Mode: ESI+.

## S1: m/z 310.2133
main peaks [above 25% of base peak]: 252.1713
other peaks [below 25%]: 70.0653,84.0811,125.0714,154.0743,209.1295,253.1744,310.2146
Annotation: Tentative formulas, best first: C16H28N3O3+ (79% of fragment height). The first would be C16H27N3O3 as [M+H]+. Under C16H28N3O3+: assigned ions: 252.1713 C13H22N3O2+, 209.1295 C11H17N2O2+, 125.0714 C6H9N2O+, 84.0811 C5H10N+, 70.0653 C4H8N+. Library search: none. Retention time: 6.0 min.

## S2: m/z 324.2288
main peaks [above 25% of base peak]: 266.1869 [C14H24N3O2+ (loss of C3H6O)]
other peaks [below 25%]: 70.0653 [C4H8N+],84.0804,125.0713 [C6H9N2O+],154.0738,209.1290 [C11H17N2O2+],267.1907,268.1979,324.2283 [C17H30N3O3+ precursor]
Annotation: Tentative composition C17H30N3O3+. (p = 0.75). Retention time: 6.2 min.

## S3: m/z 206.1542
main peaks [above 25% of base peak]: 105.0701 [C8H9+ from *CCc1ccccc1],148.1124 [C10H14N+ from *C(C)NCCc1ccccc1]
other peaks [below 25%]: 77.0387 [C6H5+ phenyl],79.0543 [C6H7+ from *c1ccccc1],103.0544 [C8H7+],105.0450,106.0733,149.1160,206.1545 [C13H20NO+ precursor]
Annotation: [M+H]+ of C13H19NO, probably CC(=O)CC(C)NCCc1ccccc1. Likely class: Benzene and substituted derivatives. (p = 0.81). Retention time: 7.2 min.
Possible structures for C13H19NO [M+H]+ (probability): CC(=O)CC(C)NCCc1ccccc1, p=0.81 | 4-[methyl(2-phenylethyl)amino]butan-2-one, CC(=O)CCN(C)CCc1ccccc1, p=0.13 | none of these, p=0.06

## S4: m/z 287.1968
main peaks [above 25% of base peak]: 229.1552 [C11H21N2O3+ (loss of C3H6O)]
other peaks [below 25%]: 70.0653 [C4H8N+],86.0966 [C5H12N+],132.1028 [C6H14NO2+],144.0448 [C9H6NO+],183.1499 [C10H19N2O+],230.1581
Annotation: C14H27N2O4+; most likely C14H26N2O4 as [M+H]+. No structure assigned. (p = 0.87). Retention time: 7.3 min.

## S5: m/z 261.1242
main peaks [above 25% of base peak]: 86.0602 [C4H8NO+],120.0812 [C8H10N+],206.1183 [C12H16NO2+ (loss of C2HNO)],261.1243 [C14H17N2O3+ precursor]
other peaks [below 25%]: 68.0497 [C4H6N+],69.0567,77.0389,79.0546,87.0650,91.0546 [C7H7+],93.0699,103.0547 [C8H7+],105.0707,114.0555 [C5H8NO2+],118.0653,121.0845,128.0630,130.0659,131.0495,160.1125 [C11H14N+],166.0877,169.0613 [C7H9N2O3+ (loss of C7H8)],170.0688 [C7H10N2O3+•],170.0972 [C12H12N+ (loss of C2H5NO3)],171.0719,187.1221,233.1295 [C13H17N2O2+ (loss of CO)]
Annotation: [M+H]+ of C14H16N2O3; a weak lead is cyclo(Phe-4-Hyp), O=C1C(Cc2ccccc2)N=C(O)C2CC(O)CN12 or something close to it. (p = 0.54). Retention time: 7.5 min.
Possible structures for C14H16N2O3 [M+H]+ (probability): cyclo(Phe-4-Hyp), O=C1C(Cc2ccccc2)N=C(O)C2CC(O)CN12, p=0.35 | cyclo(-L-Phe-D-6-Hyp), O=C1C(Cc2ccccc2)N=C(O)C2(O)CCCN12, p=0.29 | 3S-hydroxylcyclo(S-Pro-S-Phe), O=C1NC(Cc2ccccc2)C(=O)N2C(O)CCC12, p=0.04 | none of these, p=0.32

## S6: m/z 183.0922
main peaks [above 25% of base peak]: 115.0546 [C9H7+ (loss of C3H4N2)],183.0923 [C12H11N2+ precursor]
other peaks [below 25%]: 89.0391 [C7H5+ (loss of C5H6N2)],94.0655 [C6H8N+ (loss of C6H3N)],108.0806,116.0579,122.0966,138.0919,139.0999,140.0508 [C10H6N+ (loss of C2H5N)],140.1074,141.0576,142.0654 [C10H8N+ (loss of C2H3N)],168.0690 [C11H8N2+•],181.0769
Annotation: [M+H]+ of C12H10N2; best candidate, uncertain: Harman, Cc1nccc2c1[nH]c1ccccc12. (p = 0.67). Retention time: 8.0 min.
Possible structures for C12H10N2 [M+H]+ (probability): Harman, Cc1nccc2c1[nH]c1ccccc12, p=0.67 | none of these, p=0.33

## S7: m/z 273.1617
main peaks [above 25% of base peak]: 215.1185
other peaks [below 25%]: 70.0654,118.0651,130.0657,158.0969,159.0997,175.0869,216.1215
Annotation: Fragments with one fitting formula: 158.0969 C11H12N+, 130.0657 C9H8N+, 70.0654 C4H8N+. Tentative formulas, best first: C16H21N2O2+ (81% of fragment height). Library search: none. Retention time: 8.4 min.

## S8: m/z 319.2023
main peaks [above 25% of base peak]: 206.1180 [C12H16NO2+]
other peaks [below 25%]: 91.0548,103.0545 [C8H7+],120.0806,126.1279,128.0623,137.0463,160.1127 [C11H14N+],161.1158,172.0586,207.1215,319.2036 [C18H27N2O3+ precursor]
Annotation: C18H27N2O3+; most likely C18H26N2O3 as [M+H]+. No structure assigned. Likely class: Carboxylic acids and derivatives. (p = 0.89). Retention time: 9.1 min.
Possible structures for C18H26N2O3 [M+H]+ (probability): CC(C)CC1NC(C)(C)N(C(Cc2ccccc2)C(=O)O)C1=O (in silico), p=0.10 | none of these, p=0.90

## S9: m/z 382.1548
main peaks [above 25% of base peak]: 182.0498 [C6H8N5S+],250.1128 [C11H16N5S+ from *n1cnc2c(NCC=C(C)C)nc(SC)nc21]
other peaks [below 25%]: 134.0463 [C5H4N5+],165.0238 [C6H5N4S+],183.0533,194.0500 [C7H8N5S+],225.1972,251.1147,252.1090 [C10H14N5O3+],382.1537 [C16H24N5O4S+ precursor]
Annotation: [M+H]+ of C16H23N5O4S, probably CSc1nc(NCC=C(C)C)c2ncn(C3OC(CO)C(O)C3O)c2n1. (p = 0.76). Retention time: 11.4 min.
Possible structures for C16H23N5O4S [M+H]+ (probability): CSc1nc(NCC=C(C)C)c2ncn(C3OC(CO)C(O)C3O)c2n1, p=0.76 | none of these, p=0.24

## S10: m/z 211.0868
main peaks [above 25% of base peak]: 211.0870 [C13H11N2O+ precursor]
other peaks [below 25%]: 115.0544 [C9H7+ (loss of C4H4N2O)],140.0504 [C10H6N+ (loss of C3H5NO)],167.0606 [C11H7N2+ (loss of C2H4O)],168.0675,169.0767 [C11H9N2+ (loss of C2H2O)],192.0685 [C13H8N2+•],193.0759 [C13H9N2+ (loss of H2O)]
Annotation: [M+H]+ of C13H10N2O; a weak lead is 1-acetyl beta carboline, CC(=O)c1nccc2c1[nH]c1ccccc12 or something close to it. (p = 0.58). Retention time: 12.0 min.
Possible structures for C13H10N2O [M+H]+ (probability): 1-acetyl beta carboline, CC(=O)c1nccc2c1[nH]c1ccccc12, p=0.48 | 1-(1H-perimidin-2-yl)ethanone, CC(=O)C1=Nc2cccc3cccc(c23)N1, p=0.06 | 1-(9H-pyrido[3,4-b]indol-4-yl)ethanone, CC(=O)c1cncc2[nH]c3ccccc3c12, p=0.03 | none of these, p=0.43

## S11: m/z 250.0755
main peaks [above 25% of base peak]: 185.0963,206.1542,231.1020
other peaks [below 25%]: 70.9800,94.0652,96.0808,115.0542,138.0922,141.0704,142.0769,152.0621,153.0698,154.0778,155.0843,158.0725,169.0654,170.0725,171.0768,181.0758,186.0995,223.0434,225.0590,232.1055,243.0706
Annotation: Reads as calcium adduct ion (CaC11H16NO3+). (p = 0.57). Retention time: 12.3 min.

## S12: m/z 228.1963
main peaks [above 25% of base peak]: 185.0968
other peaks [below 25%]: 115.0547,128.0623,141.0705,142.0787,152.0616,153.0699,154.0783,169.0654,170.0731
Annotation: Tentative composition C13H26NO2+. Some main peaks are unassigned, so the spectrum may be mixed. Retention time: 12.4 min.

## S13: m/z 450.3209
main peaks [above 25% of base peak]: 339.2686 [C24H35O+],414.3007 [C26H40NO3+ (loss of 2 H2O)],415.3039
other peaks [below 25%]: 67.0542 [C5H7+],76.0394 [C2H6NO2+],79.0543 [C6H7+],81.0698 [C6H9+],91.0546 [C7H7+],93.0704 [C7H9+],95.0859 [C7H11+],105.0700 [C8H9+],107.0860 [C8H11+],109.1013 [C8H13+],119.0857 [C9H11+],121.1014 [C9H13+],131.0855 [C10H11+],133.1012 [C10H13+],135.1169 [C10H15+],145.1015 [C11H13+],158.0809 [C7H12NO3+],201.1642 [C15H21+],211.1483 [C16H19+],215.1799 [C16H23+],229.1580 [C16H21O+],304.1903 [C18H26NO3+],321.2575 [C24H33+],322.2604,340.2721
Annotation: Likely Glycoursodeoxycholic acid, CC(CCC(=O)NCC(=O)O)C1CCC2C3C(O)CC4CC(O)CCC4(C)C3CCC12C or a close isomer (C26H43NO5, [M+H]+). Likely class: Steroids and steroid derivatives. This scan alone may not settle the call. (p = 0.88). Retention time: 13.4 min.
Possible structures for C26H43NO5 [M+H]+ (probability): Glycoursodeoxycholic acid, CC(CCC(=O)NCC(=O)O)C1CCC2C3C(O)CC4CC(O)CCC4(C)C3CCC12C, p=0.22 | Glycohyodeoxycholic acid, CC(CCC(=O)NCC(=O)O)C1CCC2C3CC(O)C4CC(O)CCC4(C)C3CCC12C, p=0.11 | glycodeoxycholic acid, CC(CCC(=O)NCC(=O)O)C1CCC2C3CCC4CC(O)CCC4(C)C3CC(O)C12C, p=0.10 | none of these, p=0.57

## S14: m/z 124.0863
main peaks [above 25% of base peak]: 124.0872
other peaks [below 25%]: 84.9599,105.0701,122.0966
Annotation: Tentative composition C6H10N3+. This scan alone may not settle the call. Retention time: 14.7 min.

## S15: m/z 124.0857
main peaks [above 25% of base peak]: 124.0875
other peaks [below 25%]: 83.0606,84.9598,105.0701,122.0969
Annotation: Tentative composition C6H10N3+. Retention time: 15.3 min.

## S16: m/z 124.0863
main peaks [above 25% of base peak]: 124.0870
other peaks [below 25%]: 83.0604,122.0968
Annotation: Tentative composition C6H10N3+. Retention time: 15.9 min.

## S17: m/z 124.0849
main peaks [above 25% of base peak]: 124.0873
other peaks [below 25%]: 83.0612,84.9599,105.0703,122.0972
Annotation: Tentative composition C6H10N3+. Retention time: 15.9 min.

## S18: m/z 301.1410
main peaks [above 25% of base peak]: 301.1414 [C16H22NaO4+ precursor]
other peaks [below 25%]: 245.0789 [C12H14NaO4+ (loss of C4H8)],299.3496
Annotation: [M+Na]+ of C16H22O4; a weak lead is Dibutyl phthalate, CCCCOC(=O)c1ccccc1C(=O)OCCCC or something close to it. This scan alone may not settle the call. (p = 0.54). Retention time: 16.0 min.
Possible structures for C16H22O4 [M+Na]+ (probability): Dibutyl phthalate, CCCCOC(=O)c1ccccc1C(=O)OCCCC, p=0.54 | Diisobutyl phthalate, CC(C)COC(=O)c1ccccc1C(=O)OCC(C)C, p=0.09 | Di-tert-butyl phthalate, CC(C)(C)OC(=O)c1ccccc1C(=O)OC(C)(C)C, p=0.04 | Butyl isobutyl phthalate, CCCCOC(=O)c1ccccc1C(=O)OCC(C)C, p=0.03 | none of these, p=0.30

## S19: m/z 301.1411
main peaks [above 25% of base peak]: 301.1417 [C16H22NaO4+ precursor]
other peaks [below 25%]: 171.0074,245.0793 [C12H14NaO4+ (loss of C4H8)],246.0820,299.3508
Annotation: C16H22NaO4+; most likely C16H22O4 as [M+Na]+. No structure assigned. (p = 0.81). Retention time: 16.0 min.
Possible structures for C16H22O4 [M+Na]+ (probability): Dibutyl phthalate, CCCCOC(=O)c1ccccc1C(=O)OCCCC, p=0.30 | Diisobutyl phthalate, CC(C)COC(=O)c1ccccc1C(=O)OCC(C)C, p=0.21 | Butyl isobutyl phthalate, CCCCOC(=O)c1ccccc1C(=O)OCC(C)C, p=0.04 | none of these, p=0.45

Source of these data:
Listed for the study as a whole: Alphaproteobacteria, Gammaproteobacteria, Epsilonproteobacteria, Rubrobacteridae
MS platform: maXis
Study design: Sixty difficult-to-grow marine and terrestrial bacterial strains from four phyla were cultivated and their intracellular metabolomes profiled by LC-MS/MS. The aim was to compare metabolic potential across strains and phyla and pre-select promising producers of novel natural products. The design has one extract per strain and no treatment groups.
Extract: acetone extract of biomass
Material: bacterial cells
Method: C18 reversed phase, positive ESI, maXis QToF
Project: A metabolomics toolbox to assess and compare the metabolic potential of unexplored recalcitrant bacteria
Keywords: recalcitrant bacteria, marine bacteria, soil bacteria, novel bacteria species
